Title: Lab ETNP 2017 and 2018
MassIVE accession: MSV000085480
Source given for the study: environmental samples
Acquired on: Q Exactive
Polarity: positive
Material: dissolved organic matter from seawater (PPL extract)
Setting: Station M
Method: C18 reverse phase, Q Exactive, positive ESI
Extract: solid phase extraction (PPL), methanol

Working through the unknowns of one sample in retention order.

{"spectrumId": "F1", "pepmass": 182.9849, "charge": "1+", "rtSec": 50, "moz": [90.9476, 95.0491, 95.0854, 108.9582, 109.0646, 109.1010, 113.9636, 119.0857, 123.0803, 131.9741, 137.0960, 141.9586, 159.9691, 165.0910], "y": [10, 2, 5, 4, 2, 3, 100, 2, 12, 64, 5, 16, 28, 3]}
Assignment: Likely iron adduct ion: FeC5H7N2O2+. This scan alone may not settle the call. (p = 0.89)

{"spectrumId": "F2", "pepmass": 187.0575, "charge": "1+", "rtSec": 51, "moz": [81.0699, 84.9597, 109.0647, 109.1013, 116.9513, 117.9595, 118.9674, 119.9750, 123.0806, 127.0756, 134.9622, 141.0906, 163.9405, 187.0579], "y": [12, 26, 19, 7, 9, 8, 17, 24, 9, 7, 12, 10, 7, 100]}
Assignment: Reads as inorganic or metal-containing ion. (p = 0.80)

{"spectrumId": "F3", "pepmass": 231.0840, "charge": "1+", "rtSec": 57, "moz": [81.0700, 97.0647, 107.0857, 111.0441, 114.0913, 115.0947, 135.0802, 146.1180, 153.0919, 157.1016, 161.0962, 185.1319, 199.0574, 231.0841], "y": [1, 1, 2, 2, 5, 5, 2, 1, 1, 1, 1, 2, 14, 100], "label": ["C6H9+", "C6H9O+", "", "C6H7O2+", "", "", "", "", "", "", "", "", "C7H12NaO5+ loss of CH4O", "C8H16NaO6+ precursor"]}
Assignment: Likely formula C8H16O6 ([M+Na]+, ion C8H16NaO6+). This scan alone may not settle the call. (p = 0.90)
